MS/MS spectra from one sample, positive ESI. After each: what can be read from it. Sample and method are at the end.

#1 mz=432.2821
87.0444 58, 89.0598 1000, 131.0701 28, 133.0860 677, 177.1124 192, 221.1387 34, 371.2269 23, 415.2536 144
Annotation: Likely Nonaethylene glycol, OCCOCCOCCOCCOCCOCCOCCOCCOCCO (C18H38O10, [M+NH4]+). Class: Organooxygen compounds. (p = 0.88). Observed at 2.1 min.
Structure candidates for C18H38O10 [M+NH4]+, most likely first: Nonaethylene glycol, OCCOCCOCCOCCOCCOCCOCCOCCOCCO 0.88; other 0.12
Peaks: 87.0444 C4H7O2+; 89.0598 C4H9O2+ (piece *CCOCCO); 133.0860 C6H13O3+ (piece *CCOCCOCCO); 177.1124 C8H17O4+ (piece *CCOCCOCCOCCO); 415.2536 C18H39O10+ (NH3 lost)

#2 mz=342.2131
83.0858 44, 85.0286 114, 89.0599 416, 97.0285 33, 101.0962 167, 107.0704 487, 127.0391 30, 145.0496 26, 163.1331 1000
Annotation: Likely CCCCOCCOCCOC1OC(CO)C(O)C(O)C1O or a close isomer (C14H28O8, [M+NH4]+). (p = 0.74). Observed at 2.2 min.
Structure candidates for C14H28O8 [M+NH4]+, most likely first: CCCCOCCOCCOC1OC(CO)C(O)C(O)C1O 0.74; other 0.26
Peaks: 83.0858 C6H11+; 85.0286 C4H5O2+; 89.0599 C4H9O2+; 101.0962 C6H13O+; 107.0704 C4H11O3+; 163.1331 C8H19O3+

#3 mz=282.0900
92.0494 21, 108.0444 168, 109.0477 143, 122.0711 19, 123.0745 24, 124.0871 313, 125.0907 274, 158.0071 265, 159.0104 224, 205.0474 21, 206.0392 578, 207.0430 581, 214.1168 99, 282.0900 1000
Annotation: Fragments with one fitting formula: 124.0871 C6H10N3+, 108.0444 C6H6NO+. Observed at 2.0 min.

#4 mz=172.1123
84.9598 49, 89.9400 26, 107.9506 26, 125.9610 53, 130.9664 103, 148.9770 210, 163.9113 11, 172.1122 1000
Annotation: Likely inorganic or metal-containing ion. (p = 0.80). Observed at 1.3 min.

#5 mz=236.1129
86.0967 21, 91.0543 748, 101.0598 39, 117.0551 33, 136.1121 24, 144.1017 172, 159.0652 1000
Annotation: Likely triacetin, CC(=O)OCC(COC(C)=O)OC(C)=O (C9H14O6, [M+NH4]+). (p = 0.88). Observed at 1.4 min.
Structure candidates for C9H14O6 [M+NH4]+, most likely first: triacetin, CC(=O)OCC(COC(C)=O)OC(C)=O 0.88; 1,1-diacetyloxypropan-2-yl acetate, CC(=O)OC(C)C(OC(C)=O)OC(C)=O 0.04; other 0.08
Peaks: 91.0543 C7H7+; 159.0652 C7H11O4+ (C2H7NO2 lost)

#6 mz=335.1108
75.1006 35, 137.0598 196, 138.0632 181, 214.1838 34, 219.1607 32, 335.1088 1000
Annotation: Best ion formula, uncertain: C12H24KO8+. This ion alone may not settle the call. Observed at 0.6 min.

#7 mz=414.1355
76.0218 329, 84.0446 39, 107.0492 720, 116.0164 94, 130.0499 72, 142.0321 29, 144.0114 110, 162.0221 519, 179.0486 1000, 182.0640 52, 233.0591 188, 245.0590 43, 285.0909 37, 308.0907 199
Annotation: Tentatively S-(4-Hydroxybenzyl)glutathione, NC(CCC(=O)NC(CSCc1ccc(O)cc1)C(=O)NCC(=O)O)C(=O)O or a related isomer (C17H23N3O7S, [M+H]+). (p = 0.65). Observed at 1.6 min.
Structure candidates for C17H23N3O7S [M+H]+, most likely first: S-(4-Hydroxybenzyl)glutathione, NC(CCC(=O)NC(CSCc1ccc(O)cc1)C(=O)NCC(=O)O)C(=O)O 0.17; NC(CCC(=O)NC(CSCc1ccccc1O)C(=O)NCC(=O)O)C(=O)O 0.03; other 0.80
Peaks: 76.0218 C2H6NS+; 107.0492 C7H7O+; 116.0164 C4H6NOS+; 130.0499 C5H8NO3+; 144.0114 C5H6NO2S+; 162.0221 C5H8NO3S+; 182.0640 C9H12NOS+; 245.0590 C9H13N2O4S+; 308.0907 C10H18N3O6S+

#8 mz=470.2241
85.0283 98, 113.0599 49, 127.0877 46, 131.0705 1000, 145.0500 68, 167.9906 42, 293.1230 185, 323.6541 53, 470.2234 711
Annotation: Ion C19H36NO12+, likely [M+NH4]+ of C19H32O12; structure open. (p = 0.72). Observed at 0.6 min.
Peaks: 85.0283 C4H5O2+; 113.0599 C6H9O2+; 131.0705 C6H11O3+; 145.0500 C6H9O4+; 293.1230 C12H21O8+; 470.2234 precursor

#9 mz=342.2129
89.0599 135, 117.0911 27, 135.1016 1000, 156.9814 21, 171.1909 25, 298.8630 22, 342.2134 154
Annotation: Candidate ion formulas, none certain: C14H32NO8+ 0.66. The first would be C14H28O8 as [M+NH4]+. If C14H32NO8+: fragment formulas: 135.1016 C6H15O3+, 89.0599 C4H9O2+. Observed at 0.8 min.

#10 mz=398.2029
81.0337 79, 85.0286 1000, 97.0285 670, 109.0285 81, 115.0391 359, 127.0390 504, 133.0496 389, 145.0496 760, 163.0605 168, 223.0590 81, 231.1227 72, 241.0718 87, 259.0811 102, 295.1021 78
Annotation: Tentatively C=C(C)CCOC1OC(COC2OCC(O)C(O)C2O)C(O)C(O)C1O or a related isomer (C16H28O10, [M+NH4]+). Class: Fatty Acyls. (p = 0.52). Observed at 1.8 min.
Structure candidates for C16H28O10 [M+NH4]+, most likely first: C=C(C)CCOC1OC(COC2OCC(O)C(O)C2O)C(O)C(O)C1O 0.08; C=C(C)CCOC1OC(COC2OC(CO)C(O)C2O)C(O)C(O)C1O 0.05; CCC=CCOC1OC(COC2OCC(O)C(O)C2O)C(O)C(O)C1O 0.05; other 0.82
Peaks: 81.0337 C5H5O+; 85.0286 C4H5O2+; 97.0285 C5H5O2+; 109.0285 C6H5O2+; 115.0391 C5H7O3+; 127.0390 C6H7O3+; 133.0496 C5H9O4+; 145.0496 C6H9O4+; 163.0605 C6H11O5+; 231.1227 C11H19O5+; 295.1021 C11H19O9+

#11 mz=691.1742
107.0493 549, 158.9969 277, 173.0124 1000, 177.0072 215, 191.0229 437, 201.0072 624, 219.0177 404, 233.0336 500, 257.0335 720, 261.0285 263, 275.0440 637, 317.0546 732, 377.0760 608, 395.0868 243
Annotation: Fragments with one fitting formula: 107.0493 C7H7O+. Candidate ion formulas, none certain: C23H42NaO18P2+ 0.21. Observed at 2.1 min.

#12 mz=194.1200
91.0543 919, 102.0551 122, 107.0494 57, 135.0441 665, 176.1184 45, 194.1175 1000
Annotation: Ion C11H16NO2+, likely [M+H]+ of C11H15NO2; structure open. (p = 0.88). Observed at 0.6 min.
Peaks: 91.0543 C7H7+; 102.0551 C4H8NO2+ (C7H8 lost); 107.0494 C7H7O+ (C4H9NO lost); 135.0441 C8H7O2+ (C3H9N lost); 194.1175 precursor

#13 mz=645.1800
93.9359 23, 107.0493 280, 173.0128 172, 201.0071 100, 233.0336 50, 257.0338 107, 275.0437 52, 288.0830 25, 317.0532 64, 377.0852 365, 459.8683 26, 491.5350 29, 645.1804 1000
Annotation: Best ion formula, uncertain: C29H34NaO15+. (p = 0.60). Observed at 2.1 min.
Peaks: 107.0493 C7H7O+; 377.0852 C16H18NaO9+; 645.1804 precursor

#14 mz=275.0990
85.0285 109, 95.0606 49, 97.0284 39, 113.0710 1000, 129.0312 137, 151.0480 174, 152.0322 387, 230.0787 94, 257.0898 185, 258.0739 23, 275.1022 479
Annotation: Best ion formula, uncertain: C12H16N2NaO4+. (p = 0.54). Observed at 0.5 min.
Structure candidates for C12H16N2O4 [M+Na]+, most likely first: NC(CCC(=O)NCc1ccccc1O)C(=O)O 0.21; NC(CCC(=O)NCc1ccc(O)cc1)C(=O)O 0.10; other 0.69
Peaks: 85.0285 C4H5O2+; 95.0606 C5H7N2+; 113.0710 C5H9N2O+; 129.0312 C7H6NaO+; 151.0480 C5H8N2NaO2+; 152.0322 C5H7NNaO3+; 230.0787 C11H13NNaO3+ (CH3NO lost); 257.0898 C12H14N2NaO3+ (H2O lost); 275.1022 precursor

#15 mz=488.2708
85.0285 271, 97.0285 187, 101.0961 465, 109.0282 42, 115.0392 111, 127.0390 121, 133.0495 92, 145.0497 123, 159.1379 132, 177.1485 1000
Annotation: Best ion formula, uncertain: C20H42NO12+. (p = 0.70). Observed at 2.4 min.
Peaks: 85.0285 C4H5O2+; 97.0285 C5H5O2+; 101.0961 C6H13O+; 109.0282 C6H5O2+; 115.0392 C5H7O3+; 127.0390 C6H7O3+; 133.0495 C5H9O4+; 145.0497 C6H9O4+; 159.1379 C9H19O2+; 177.1485 C9H21O3+

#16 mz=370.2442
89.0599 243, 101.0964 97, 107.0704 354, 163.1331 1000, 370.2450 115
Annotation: Candidate ion formulas, none certain: C16H36NO8+ 0.83. The first would be C16H32O8 as [M+NH4]+. If C16H36NO8+: fragments: 163.1331 C8H19O3+, 107.0704 C4H11O3+, 101.0964 C6H13O+, 89.0599 C4H9O2+. Observed at 2.2 min.

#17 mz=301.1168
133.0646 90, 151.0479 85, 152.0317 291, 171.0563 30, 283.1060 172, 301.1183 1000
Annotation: Precursor loses H2O to 283.1060. Candidate ion formulas, none certain: C14H16F3N2O2+ 0.23. Observed at 1.4 min.

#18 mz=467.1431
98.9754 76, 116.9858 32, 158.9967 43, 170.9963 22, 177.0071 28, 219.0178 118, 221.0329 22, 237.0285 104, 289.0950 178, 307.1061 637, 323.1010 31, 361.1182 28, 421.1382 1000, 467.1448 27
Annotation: Likely metal adduct ion. (p = 0.72). Observed at 2.0 min.

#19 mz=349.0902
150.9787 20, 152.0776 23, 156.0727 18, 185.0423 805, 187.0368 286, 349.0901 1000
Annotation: Tentatively O=C(O)C=Cc1ccc(OC2OC(CO)C(O)C(O)C2O)cc1 or a related isomer (C15H18O8, [M+Na]+). (p = 0.57). Observed at 1.8 min.
Structure candidates for C15H18O8 [M+Na]+, most likely first: O=C(O)C=Cc1ccc(OC2OC(CO)C(O)C(O)C2O)cc1 0.26; Coumaroyl Hexoside, O=C(C=Cc1ccc(O)cc1)OC1OC(CO)C(O)C(O)C1O 0.10; O=C(O)C=Cc1ccccc1OC1OC(CO)C(O)C(O)C1O 0.06; O=C(C=Cc1ccccc1O)OC1OC(CO)C(O)C(O)C1O 0.04; other 0.54
Peaks: 185.0423 C6H10NaO5+; 187.0368 C9H8NaO3+; 349.0901 precursor

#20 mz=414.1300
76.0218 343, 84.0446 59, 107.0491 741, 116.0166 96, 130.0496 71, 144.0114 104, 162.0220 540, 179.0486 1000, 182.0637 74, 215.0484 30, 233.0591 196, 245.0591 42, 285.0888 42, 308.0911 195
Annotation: Fragments with one fitting formula: 130.0496 C5H8NO3+, 107.0491 C7H7O+, 84.0446 C4H6NO+. Observed at 1.6 min.

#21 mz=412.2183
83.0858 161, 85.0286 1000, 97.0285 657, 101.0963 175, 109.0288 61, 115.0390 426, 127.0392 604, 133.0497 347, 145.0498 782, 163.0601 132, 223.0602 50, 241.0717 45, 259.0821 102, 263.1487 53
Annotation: Likely 3-Hexenylvicianoside, CCC=CCCOC1OC(COC2OCC(O)C(O)C2O)C(O)C(O)C1O or a close isomer (C17H30O10, [M+NH4]+). (p = 0.75). Observed at 2.2 min.
Structure candidates for C17H30O10 [M+NH4]+, most likely first: 3-Hexenylvicianoside, CCC=CCCOC1OC(COC2OCC(O)C(O)C2O)C(O)C(O)C1O 0.40; CCC=CCCOC1OC(COC2OC(CO)C(O)C2O)C(O)C(O)C1O 0.09; CCC=CCCOC1OC(COC2OCC(O)(CO)C2O)C(O)C(O)C1O 0.04; other 0.47
Peaks: 83.0858 C6H11+; 85.0286 C4H5O2+; 97.0285 C5H5O2+; 101.0963 C6H13O+; 109.0288 C6H5O2+; 115.0390 C5H7O3+; 127.0392 C6H7O3+; 133.0497 C5H9O4+; 145.0498 C6H9O4+; 163.0601 C6H11O5+; 223.0602 C11H11O5+; 263.1487 C12H23O6+

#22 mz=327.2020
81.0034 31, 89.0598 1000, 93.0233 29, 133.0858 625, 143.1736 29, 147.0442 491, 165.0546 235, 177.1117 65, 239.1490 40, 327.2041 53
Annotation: Likely heptaethylene glycol, OCCOCCOCCOCCOCCOCCOCCO (C14H30O8, [M+H]+). (p = 0.89). Observed at 1.8 min.
Structure candidates for C14H30O8 [M+H]+, most likely first: heptaethylene glycol, OCCOCCOCCOCCOCCOCCOCCO 0.89; other 0.11
Peaks: 89.0598 C4H9O2+ (piece *CCOCCO); 133.0858 C6H13O3+ (piece *CCOCCOCCO); 147.0442 C9H7O2+; 165.0546 C9H9O3+; 177.1117 C8H17O4+ (piece *CCOCCOCCOCCO); 327.2041 precursor

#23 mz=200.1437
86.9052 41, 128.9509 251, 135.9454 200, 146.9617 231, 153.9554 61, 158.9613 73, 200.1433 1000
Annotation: Likely inorganic or metal-containing ion. (p = 0.80). Observed at 1.4 min.

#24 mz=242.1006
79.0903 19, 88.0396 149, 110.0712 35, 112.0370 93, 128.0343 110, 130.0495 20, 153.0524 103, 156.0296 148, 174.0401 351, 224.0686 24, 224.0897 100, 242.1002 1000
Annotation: The ion is C9H17NNaO5+. (p = 0.97). Observed at 0.6 min.
Peaks: 88.0396 C3H6NO2+; 112.0370 C3H7NNaO2+; 128.0343 C5H6NO3+; 130.0495 C5H8NO3+; 153.0524 C6H10NaO3+ (C3H7NO2 lost); 224.0897 C9H15NNaO4+ (H2O lost); 242.1002 precursor

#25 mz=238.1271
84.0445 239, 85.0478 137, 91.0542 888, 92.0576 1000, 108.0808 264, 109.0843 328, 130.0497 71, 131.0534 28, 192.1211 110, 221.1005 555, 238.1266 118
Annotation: Ion C12H17N2O3+, likely [M+H]+ of C12H16N2O3; structure open. Class: Carboxylic acids and derivatives. What was isolated is the M+1 isotope of that ion. (p = 0.93). Observed at 1.3 min.

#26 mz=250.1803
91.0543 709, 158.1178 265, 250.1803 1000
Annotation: Ion C15H24NO2+, likely [M+H]+ of C15H23NO2; structure open. (p = 0.89). Observed at 1.9 min.
Structure candidates for C15H23NO2 [M+H]+, most likely first: 1-phenylmethoxy-3-piperidin-1-ylpropan-2-ol, OC(COCc1ccccc1)CN1CCCCC1 0.07; O=C(CCCCCCCO)NCc1ccccc1 (in silico) 0.06; 1-(3-phenylmethoxypropoxy)piperidine, c1ccc(COCCCON2CCCCC2)cc1 0.04; other 0.83
Peaks: 91.0543 C7H7+; 158.1178 C8H16NO2+ (C7H8 lost); 250.1803 precursor

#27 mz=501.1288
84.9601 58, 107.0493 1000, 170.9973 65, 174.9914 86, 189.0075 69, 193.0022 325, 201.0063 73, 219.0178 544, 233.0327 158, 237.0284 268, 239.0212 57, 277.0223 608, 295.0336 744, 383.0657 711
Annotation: Likely metal adduct ion. (p = 0.53). Observed at 1.9 min.

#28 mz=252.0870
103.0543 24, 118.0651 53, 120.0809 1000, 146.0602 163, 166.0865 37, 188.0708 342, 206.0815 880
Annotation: Likely n-carboxyacetyl-d-phenylalanine, O=C(O)CC(=O)NC(Cc1ccccc1)C(=O)O (C12H13NO5, [M+H]+). (p = 0.75). Observed at 2.2 min.
Structure candidates for C12H13NO5 [M+H]+, most likely first: n-carboxyacetyl-d-phenylalanine, O=C(O)CC(=O)NC(Cc1ccccc1)C(=O)O 0.75; other 0.25
Peaks: 118.0651 C8H8N+; 120.0809 C8H10N+ phenylalanine immonium; 146.0602 C9H8NO+; 188.0708 C11H10NO2+ (CH2O2 + H2O lost); 206.0815 C11H12NO3+ (CH2O2 lost)

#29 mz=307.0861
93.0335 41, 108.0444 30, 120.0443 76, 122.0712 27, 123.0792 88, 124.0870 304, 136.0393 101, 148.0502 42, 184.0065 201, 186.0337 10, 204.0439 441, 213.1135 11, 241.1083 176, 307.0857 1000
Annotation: Likely Cc1cc(C)nc(NS(=O)(=O)c2ccc(NC=O)cc2)n1 (C13H14N4O3S, [M+H]+). (p = 0.73). Observed at 2.0 min.
Structure candidates for C13H14N4O3S [M+H]+, most likely first: Cc1cc(C)nc(NS(=O)(=O)c2ccc(NC=O)cc2)n1 0.73; other 0.27
Peaks: 93.0335 C6H5O+; 108.0444 C6H6NO+; 120.0443 C7H6NO+ (piece *c1ccc(NC=O)cc1); 122.0712 C6H8N3+ (piece *Nc1nc(C)cc(C)n1); 123.0792 C6H9N3+•; 124.0870 C6H10N3+ (piece *Nc1nc(C)cc(C)n1); 136.0393 C7H6NO2+; 148.0502 C7H6N3O+; 184.0065 C7H6NO3S+ (piece *S(=O)(=O)c1ccc(NC=O)cc1); 204.0439 C6H10N3O3S+; 241.1083 C13H13N4O+ (H2O2S lost); 307.0857 precursor

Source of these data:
Organism or sample type: Cucumis melo
Acquired on: Q Exactive
Preparation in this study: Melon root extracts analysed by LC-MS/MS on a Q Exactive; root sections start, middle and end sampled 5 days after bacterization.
Sample: material: root, end section; time: 5 days
Study: bacterized roots
Tags: Bacterized melon roots
MassIVE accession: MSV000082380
